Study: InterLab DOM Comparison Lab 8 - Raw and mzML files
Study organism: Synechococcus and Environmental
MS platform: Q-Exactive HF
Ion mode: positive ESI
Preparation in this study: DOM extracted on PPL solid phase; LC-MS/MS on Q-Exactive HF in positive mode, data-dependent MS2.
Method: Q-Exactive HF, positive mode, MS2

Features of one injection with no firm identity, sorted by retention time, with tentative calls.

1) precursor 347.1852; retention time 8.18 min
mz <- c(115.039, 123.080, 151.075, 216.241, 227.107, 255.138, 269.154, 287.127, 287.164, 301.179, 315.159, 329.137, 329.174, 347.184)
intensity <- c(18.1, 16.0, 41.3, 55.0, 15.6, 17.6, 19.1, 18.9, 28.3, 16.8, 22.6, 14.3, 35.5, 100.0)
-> Ion formula C20H27O5+; adduct and structure open. (p = 1.00).
Peak assignments: 347.184: C20H27O5+ precursor; 287.164: C18H23O3+; 287.127: C17H19O4+; 269.154: C18H21O2+; 255.138: C17H19O2+; 227.107: C15H15O2+; 151.075: C9H11O2+; 123.080: C8H11O+; 115.039: C5H7O3+

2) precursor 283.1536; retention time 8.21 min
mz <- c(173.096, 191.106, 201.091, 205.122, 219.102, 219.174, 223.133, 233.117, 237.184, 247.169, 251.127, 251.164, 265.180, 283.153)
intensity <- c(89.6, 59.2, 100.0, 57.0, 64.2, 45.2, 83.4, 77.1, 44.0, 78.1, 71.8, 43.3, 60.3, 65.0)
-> Likely formula C15H22O5 ([M+H]+, ion C15H23O5+). A better scan would help confirm this. (p = 0.78).
Peak assignments: 283.153: C15H23O5+ precursor; 233.117: C14H17O3+; 223.133: C13H19O3+; 219.102: C13H15O3+; 205.122: C13H17O2+; 201.091: C13H13O2+; 191.106: C12H15O2+; 173.096: C12H13O+

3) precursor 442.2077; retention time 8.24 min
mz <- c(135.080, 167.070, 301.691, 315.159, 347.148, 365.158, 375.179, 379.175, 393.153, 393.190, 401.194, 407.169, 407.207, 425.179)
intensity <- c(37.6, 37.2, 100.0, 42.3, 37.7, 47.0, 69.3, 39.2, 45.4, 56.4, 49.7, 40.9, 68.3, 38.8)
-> Reads as metal adduct ion. (p = 0.55)

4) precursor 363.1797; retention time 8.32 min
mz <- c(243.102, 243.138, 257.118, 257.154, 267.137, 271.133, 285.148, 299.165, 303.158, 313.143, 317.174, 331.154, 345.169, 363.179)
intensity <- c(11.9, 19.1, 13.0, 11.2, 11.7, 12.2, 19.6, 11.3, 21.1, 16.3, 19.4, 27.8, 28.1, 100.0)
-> Mass differences fit H2O to 345.169, CH4O to 331.154, CH2O2 to 317.174, C2H4O2 to 303.158. Formula: undetermined. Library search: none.

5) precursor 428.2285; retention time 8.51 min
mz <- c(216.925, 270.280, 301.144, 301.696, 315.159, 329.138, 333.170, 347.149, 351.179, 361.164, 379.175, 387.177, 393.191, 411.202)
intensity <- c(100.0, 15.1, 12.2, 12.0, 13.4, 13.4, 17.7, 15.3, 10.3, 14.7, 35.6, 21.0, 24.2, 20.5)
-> Best ion formula, uncertain: C21H34NO8+. This ion alone may not settle the call. (p = 0.51).
Peak assignments: 411.202: C21H31O8+; 393.191: C21H29O7+; 379.175: C20H27O7+; 361.164: C20H25O6+; 347.149: C19H23O6+; 333.170: C19H25O5+; 329.138: C19H21O5+; 315.159: C19H23O4+; 301.144: C18H21O4+

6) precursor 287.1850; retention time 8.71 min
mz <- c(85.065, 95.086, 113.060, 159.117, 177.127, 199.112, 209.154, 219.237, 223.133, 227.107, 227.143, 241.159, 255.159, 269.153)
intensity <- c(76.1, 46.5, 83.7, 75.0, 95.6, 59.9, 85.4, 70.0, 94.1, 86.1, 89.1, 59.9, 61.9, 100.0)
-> Likely formula C15H26O5 ([M+H]+, ion C15H27O5+). A better scan would help confirm this. (p = 0.91).
Peak assignments: 255.159: C14H23O4+; 223.133: C13H19O3+; 209.154: C13H21O2+; 199.112: C14H15O+; 177.127: C12H17O+; 159.117: C12H15+; 113.060: C6H9O2+; 95.086: C7H11+; 85.065: C5H9O+

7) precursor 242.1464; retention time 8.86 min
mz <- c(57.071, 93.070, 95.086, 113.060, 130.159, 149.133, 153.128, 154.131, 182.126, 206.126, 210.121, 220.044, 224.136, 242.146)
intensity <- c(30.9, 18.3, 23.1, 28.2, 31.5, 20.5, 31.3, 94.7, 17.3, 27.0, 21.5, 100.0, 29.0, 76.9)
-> Best ion formula, uncertain: C13H21O4+. What was isolated is the M+1 isotope of that ion.

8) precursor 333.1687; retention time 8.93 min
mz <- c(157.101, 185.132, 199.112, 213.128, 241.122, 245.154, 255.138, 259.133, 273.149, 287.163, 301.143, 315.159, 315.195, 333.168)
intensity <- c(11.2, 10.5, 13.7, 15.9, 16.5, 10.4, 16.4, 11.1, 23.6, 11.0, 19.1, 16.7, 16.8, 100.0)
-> Mass differences fit H2O to 315.159, CH4O to 301.143, CH2O2 to 287.163, C2H4O2 to 273.149. Fragments with one fitting formula: 157.101 C12H13+. Formula: undetermined. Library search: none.

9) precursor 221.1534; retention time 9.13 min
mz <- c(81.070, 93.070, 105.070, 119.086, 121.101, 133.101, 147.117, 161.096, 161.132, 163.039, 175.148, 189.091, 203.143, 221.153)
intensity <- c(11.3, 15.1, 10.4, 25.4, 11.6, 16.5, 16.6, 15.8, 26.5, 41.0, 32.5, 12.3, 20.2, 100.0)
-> Ion formula C14H21O2+; adduct and structure open. (p = 1.00).
Peak assignments: 221.153: C14H21O2+ precursor; 203.143: C14H19O+; 175.148: C13H19+; 161.132: C12H17+; 161.096: C11H13O+; 147.117: C11H15+; 133.101: C10H13+; 121.101: C9H13+; 119.086: C9H11+; 105.070: C8H9+; 93.070: C7H9+; 81.070: C6H9+

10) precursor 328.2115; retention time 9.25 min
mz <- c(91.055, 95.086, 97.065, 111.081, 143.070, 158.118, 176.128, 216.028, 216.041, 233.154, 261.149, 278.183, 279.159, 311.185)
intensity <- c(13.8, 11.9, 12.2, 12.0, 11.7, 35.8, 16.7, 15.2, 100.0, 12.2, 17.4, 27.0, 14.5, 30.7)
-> Best ion formula, uncertain: C17H30NO5+. (p = 0.77).
Peak assignments: 279.159: C16H23O4+; 261.149: C16H21O3+; 233.154: C15H21O2+; 176.128: C8H18NO3+; 158.118: C8H16NO2+; 143.070: C7H11O3+; 111.081: C7H11O+; 97.065: C6H9O+; 95.086: C7H11+; 91.055: C7H7+

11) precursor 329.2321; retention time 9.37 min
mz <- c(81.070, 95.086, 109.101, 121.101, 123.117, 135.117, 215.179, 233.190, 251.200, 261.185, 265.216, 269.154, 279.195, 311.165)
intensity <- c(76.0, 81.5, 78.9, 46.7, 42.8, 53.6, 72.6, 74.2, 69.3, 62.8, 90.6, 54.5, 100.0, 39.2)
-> Likely formula C18H32O5 ([M+H]+, ion C18H33O5+). (p = 0.83).
Peak assignments: 279.195: C17H27O3+; 265.216: C17H29O2+; 261.185: C17H25O2+; 251.200: C16H27O2+; 233.190: C16H25O+; 215.179: C16H23+; 135.117: C10H15+; 123.117: C9H15+; 121.101: C9H13+; 109.101: C8H13+; 95.086: C7H11+; 81.070: C6H9+

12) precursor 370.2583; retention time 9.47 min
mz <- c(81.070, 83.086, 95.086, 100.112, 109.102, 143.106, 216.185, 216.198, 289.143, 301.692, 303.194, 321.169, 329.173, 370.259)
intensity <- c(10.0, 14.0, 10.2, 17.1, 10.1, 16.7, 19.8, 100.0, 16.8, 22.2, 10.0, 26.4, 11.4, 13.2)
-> Best ion formula, uncertain: C20H36NO5+.

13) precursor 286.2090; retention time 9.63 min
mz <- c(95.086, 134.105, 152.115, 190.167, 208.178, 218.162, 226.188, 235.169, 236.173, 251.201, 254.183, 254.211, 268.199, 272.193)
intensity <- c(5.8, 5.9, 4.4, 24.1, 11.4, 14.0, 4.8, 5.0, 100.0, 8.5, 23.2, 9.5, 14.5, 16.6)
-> Mass differences fit H2O to 268.199, CH4O to 254.183. Formula: undetermined. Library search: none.

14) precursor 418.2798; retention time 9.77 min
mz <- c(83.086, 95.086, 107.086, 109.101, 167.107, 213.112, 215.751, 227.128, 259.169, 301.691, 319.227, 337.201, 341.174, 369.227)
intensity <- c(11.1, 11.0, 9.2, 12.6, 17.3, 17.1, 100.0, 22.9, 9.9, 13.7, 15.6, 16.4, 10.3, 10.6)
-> Fragments with one fitting formula: 109.101 C8H13+, 107.086 C8H11+, 95.086 C7H11+, 83.086 C6H11+. Formula: undetermined. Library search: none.

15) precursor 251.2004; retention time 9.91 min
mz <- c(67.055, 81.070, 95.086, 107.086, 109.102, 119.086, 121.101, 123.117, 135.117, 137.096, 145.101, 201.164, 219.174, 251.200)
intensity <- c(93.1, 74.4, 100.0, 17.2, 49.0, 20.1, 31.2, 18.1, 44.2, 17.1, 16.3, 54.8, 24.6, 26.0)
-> A weak lead: FA 15:3 methyl ester, C16H26O2, [M+H]+. (p = 0.60).
Peak assignments: 251.200: C16H27O2+ precursor; 219.174: C15H23O+; 201.164: C15H21+; 137.096: C9H13O+; 135.117: C10H15+; 123.117: C9H15+; 121.101: C9H13+; 119.086: C9H11+; 109.102: C8H13+; 107.086: C8H11+; 95.086: C7H11+; 81.070: C6H9+; 67.055: C5H7+

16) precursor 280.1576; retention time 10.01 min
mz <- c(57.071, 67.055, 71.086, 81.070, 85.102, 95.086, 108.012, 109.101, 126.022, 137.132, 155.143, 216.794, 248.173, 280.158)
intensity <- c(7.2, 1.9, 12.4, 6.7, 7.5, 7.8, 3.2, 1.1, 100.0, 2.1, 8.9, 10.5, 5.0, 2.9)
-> Likely formula C12H25NO4S ([M+H]+, ion C12H26NO4S+). Likely class: Fatty Acyls. (p = 0.98).
Chance of each structure for C12H25NO4S [M+H]+: Tau-C10:0, CCCCCCCCCC(=O)NCCS(=O)(=O)O 0.30; none of these 0.70
Peak assignments: 280.158: C12H26NO4S+ precursor; 155.143: C10H19O+; 126.022: C2H8NO3S+; 95.086: C7H11+; 85.102: C6H13+; 81.070: C6H9+; 71.086: C5H11+; 57.071: C4H9+

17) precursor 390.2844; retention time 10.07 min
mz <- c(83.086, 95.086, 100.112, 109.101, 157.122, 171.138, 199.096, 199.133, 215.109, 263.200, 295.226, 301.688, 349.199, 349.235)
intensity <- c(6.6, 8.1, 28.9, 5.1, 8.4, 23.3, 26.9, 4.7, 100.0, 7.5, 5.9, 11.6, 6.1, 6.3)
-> Fragments with one fitting formula: 171.138 C10H19O2+, 157.122 C9H17O2+, 109.101 C8H13+, 100.112 C6H14N+, 95.086 C7H11+, 83.086 C6H11+. Formula: undetermined. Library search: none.

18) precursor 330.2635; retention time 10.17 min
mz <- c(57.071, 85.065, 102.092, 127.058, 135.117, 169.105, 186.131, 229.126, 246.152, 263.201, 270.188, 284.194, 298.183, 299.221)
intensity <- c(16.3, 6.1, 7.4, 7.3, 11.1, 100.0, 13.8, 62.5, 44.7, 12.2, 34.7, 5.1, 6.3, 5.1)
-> Best ion formula, uncertain: C18H36NO4+. Some main peaks are unassigned, so the spectrum may be mixed.

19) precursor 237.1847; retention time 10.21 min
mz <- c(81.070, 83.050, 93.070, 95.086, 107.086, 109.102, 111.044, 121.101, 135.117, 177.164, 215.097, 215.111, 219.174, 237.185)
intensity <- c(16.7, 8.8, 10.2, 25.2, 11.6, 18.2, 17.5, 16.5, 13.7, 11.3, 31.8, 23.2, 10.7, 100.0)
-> Ion formula C15H25O2+; adduct and structure open. (p = 1.00).
Peak assignments: 237.185: C15H25O2+ precursor; 219.174: C15H23O+; 177.164: C13H21+; 135.117: C10H15+; 121.101: C9H13+; 111.044: C6H7O2+; 109.102: C8H13+; 107.086: C8H11+; 95.086: C7H11+; 93.070: C7H9+; 83.050: C5H7O+; 81.070: C6H9+

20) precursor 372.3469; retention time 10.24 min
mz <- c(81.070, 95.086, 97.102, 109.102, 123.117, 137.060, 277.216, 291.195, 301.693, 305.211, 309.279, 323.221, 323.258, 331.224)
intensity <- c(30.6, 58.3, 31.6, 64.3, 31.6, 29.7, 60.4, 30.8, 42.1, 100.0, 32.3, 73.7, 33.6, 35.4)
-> Best ion formula, uncertain: C22H46NO3+.

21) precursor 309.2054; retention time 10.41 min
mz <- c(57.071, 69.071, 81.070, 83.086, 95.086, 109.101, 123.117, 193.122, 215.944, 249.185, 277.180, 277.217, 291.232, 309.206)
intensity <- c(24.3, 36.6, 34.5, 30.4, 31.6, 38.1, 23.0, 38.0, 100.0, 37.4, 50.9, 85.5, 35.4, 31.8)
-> Best ion formula, uncertain: C18H29O4+. (p = 0.85).
Peak assignments: 309.206: C18H29O4+ precursor; 277.180: C17H25O3+; 249.185: C16H25O2+; 193.122: C12H17O2+; 123.117: C9H15+; 109.101: C8H13+; 95.086: C7H11+; 83.086: C6H11+; 81.070: C6H9+; 69.071: C5H9+; 57.071: C4H9+

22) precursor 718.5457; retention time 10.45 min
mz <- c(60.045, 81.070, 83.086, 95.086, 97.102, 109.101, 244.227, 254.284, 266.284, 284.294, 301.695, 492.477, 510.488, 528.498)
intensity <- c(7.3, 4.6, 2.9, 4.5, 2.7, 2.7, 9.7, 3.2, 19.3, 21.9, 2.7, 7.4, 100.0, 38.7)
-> Likely formula C39H75NO10 ([M+H]+, ion C39H76NO10+). (p = 0.93).
Chance of each structure for C39H75NO10 [M+H]+: CCCCCCCCCCCCCCCC(O)C(COC1OC(C(=O)OC)C(O)C(O)C1O)NC(=O)C(O)CCCCCCCCCCCC 0.16; none of these 0.84
Peak assignments: 528.498: C32H66NO4+; 510.488: C32H64NO3+; 492.477: C32H62NO2+; 284.294: C18H38NO+; 266.284: C18H36N+; 244.227: C14H30NO2+; 95.086: C7H11+; 81.070: C6H9+; 60.045: C2H6NO+

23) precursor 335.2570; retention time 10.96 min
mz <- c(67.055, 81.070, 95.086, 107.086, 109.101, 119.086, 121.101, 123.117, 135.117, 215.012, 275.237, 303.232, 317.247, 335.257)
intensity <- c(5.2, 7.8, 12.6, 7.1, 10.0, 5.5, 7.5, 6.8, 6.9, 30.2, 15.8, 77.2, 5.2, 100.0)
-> Mass differences fit CH4O to 303.232, C2H4O2 to 275.237. Fragments with one fitting formula: 135.117 C10H15+, 123.117 C9H15+, 121.101 C9H13+, 119.086 C9H11+, 109.101 C8H13+, 107.086 C8H11+, 95.086 C7H11+, 81.070 C6H9+. Formula: undetermined. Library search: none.

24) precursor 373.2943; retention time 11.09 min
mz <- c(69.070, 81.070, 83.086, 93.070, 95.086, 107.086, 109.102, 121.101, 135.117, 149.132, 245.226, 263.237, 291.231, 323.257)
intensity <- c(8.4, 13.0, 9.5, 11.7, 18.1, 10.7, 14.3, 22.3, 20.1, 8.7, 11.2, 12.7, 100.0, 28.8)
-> Likely formula C21H40O5 ([M+H]+, ion C21H41O5+). Likely class: Fatty Acyls. (p = 0.99).
Peak assignments: 263.237: C18H31O+; 245.226: C18H29+; 149.132: C11H17+; 135.117: C10H15+; 121.101: C9H13+; 109.102: C8H13+; 107.086: C8H11+; 95.086: C7H11+; 93.070: C7H9+; 83.086: C6H11+; 81.070: C6H9+; 69.070: C5H9+

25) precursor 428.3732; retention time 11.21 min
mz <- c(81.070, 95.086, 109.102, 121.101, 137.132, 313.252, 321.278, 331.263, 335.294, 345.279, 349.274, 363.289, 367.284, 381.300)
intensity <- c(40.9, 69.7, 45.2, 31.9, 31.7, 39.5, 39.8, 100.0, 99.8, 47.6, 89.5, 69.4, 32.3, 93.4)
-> Best ion formula, uncertain: C25H50NO4+. This spectrum alone may not be enough to confirm it. (p = 0.76).
Chance of each structure for C25H50NO4 [M]+: CCCCCCCCC=CCCCCCCCC(=O)OCC[N+](C)(CCO)CCO 0.21; none of these 0.79
Peak assignments: 335.294: C22H39O2+; 137.132: C10H17+; 121.101: C9H13+; 109.102: C8H13+; 95.086: C7H11+; 81.070: C6H9+

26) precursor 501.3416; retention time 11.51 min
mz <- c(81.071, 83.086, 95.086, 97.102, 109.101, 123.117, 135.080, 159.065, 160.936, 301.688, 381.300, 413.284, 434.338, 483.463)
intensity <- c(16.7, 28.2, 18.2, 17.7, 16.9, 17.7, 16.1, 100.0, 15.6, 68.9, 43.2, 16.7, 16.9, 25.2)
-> Likely formula C27H48O8 ([M+H]+, ion C27H49O8+). (p = 0.83).
Chance of each structure for C27H48O8 [M+H]+: 2,3-diacetyloxypropyl 12-acetyloxyoctadecanoate, CCCCCCC(CCCCCCCCCCC(=O)OCC(COC(C)=O)OC(C)=O)OC(C)=O 0.45; 2,3-diacetyloxypropyl 3-acetyloxyoctadecanoate, CCCCCCCCCCCCCCCC(CC(=O)OCC(COC(C)=O)OC(C)=O)OC(C)=O 0.03; 2,3-diacetyloxypropyl 9-acetyloxyoctadecanoate, CCCCCCCCCC(CCCCCCCC(=O)OCC(COC(C)=O)OC(C)=O)OC(C)=O 0.03; 2,3-diacetyloxypropyl 10-acetyloxyoctadecanoate, CCCCCCCCC(CCCCCCCCC(=O)OCC(COC(C)=O)OC(C)=O)OC(C)=O 0.03; none of these 0.46
Peak assignments: 381.300: C23H41O4+; 159.065: C7H11O4+; 135.080: C9H11O+; 123.117: C9H15+; 109.101: C8H13+; 97.102: C7H13+; 95.086: C7H11+; 83.086: C6H11+; 81.071: C6H9+

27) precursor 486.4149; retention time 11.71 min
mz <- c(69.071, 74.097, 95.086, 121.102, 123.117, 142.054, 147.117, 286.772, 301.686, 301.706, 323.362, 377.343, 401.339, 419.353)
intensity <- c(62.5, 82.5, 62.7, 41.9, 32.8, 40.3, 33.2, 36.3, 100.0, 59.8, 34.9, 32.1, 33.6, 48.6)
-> Best ion formula, uncertain: C28H56NO5+. (p = 0.64).
Peak assignments: 419.353: C27H47O3+; 377.343: C25H45O2+; 147.117: C11H15+; 123.117: C9H15+; 121.102: C9H13+; 95.086: C7H11+; 74.097: C4H12N+; 69.071: C5H9+

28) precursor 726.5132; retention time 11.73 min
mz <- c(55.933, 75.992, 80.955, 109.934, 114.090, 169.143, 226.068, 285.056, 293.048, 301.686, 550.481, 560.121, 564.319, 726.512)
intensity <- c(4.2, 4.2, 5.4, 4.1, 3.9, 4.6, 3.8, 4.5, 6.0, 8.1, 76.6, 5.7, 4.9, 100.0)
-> Tentatively Alpha-Galactouronosylceramide II, CCCCCCCCCCCCCCCC(O)C(COC1OC(C(=O)O)C(O)C(O)C1O)NC(=O)C(O)CCCCCCCCCCCC or a related isomer (C38H73NO10, [M+Na]+). Likely class: Sphingolipids. This ion alone may not settle the call. (p = 0.63).
Peak assignments: 726.512: C38H73NNaO10+ precursor; 550.481: C32H65NNaO4+

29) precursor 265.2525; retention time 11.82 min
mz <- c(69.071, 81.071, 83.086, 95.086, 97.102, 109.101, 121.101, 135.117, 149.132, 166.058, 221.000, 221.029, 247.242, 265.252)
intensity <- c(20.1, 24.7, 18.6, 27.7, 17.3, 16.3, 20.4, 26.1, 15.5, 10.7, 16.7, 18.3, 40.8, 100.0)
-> Likely formula C18H34O2 ([M+H-H2O]+, ion C18H33O+). Likely class: Fatty Acyls. (p = 0.78).
Peak assignments: 265.252: C18H33O+ precursor; 247.242: C18H31+; 149.132: C11H17+; 135.117: C10H15+; 121.101: C9H13+; 109.101: C8H13+; 97.102: C7H13+; 95.086: C7H11+; 83.086: C6H11+; 81.071: C6H9+; 69.071: C5H9+
